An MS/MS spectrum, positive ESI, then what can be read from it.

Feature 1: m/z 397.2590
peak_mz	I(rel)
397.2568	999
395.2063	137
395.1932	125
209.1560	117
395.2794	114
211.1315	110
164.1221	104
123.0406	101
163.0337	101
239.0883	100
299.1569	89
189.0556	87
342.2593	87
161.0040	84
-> Ion formula probably C20H38NaO6+. This ion alone may not settle the call. tR 4.2 min.

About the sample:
Source: Homo sapiens
Instrument: maXis
Preparation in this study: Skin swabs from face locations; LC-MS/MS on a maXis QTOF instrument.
Run details: time: day 14, 0 hours after use; treatment: Colgate facial cleanser; material: facial skin swab
Project: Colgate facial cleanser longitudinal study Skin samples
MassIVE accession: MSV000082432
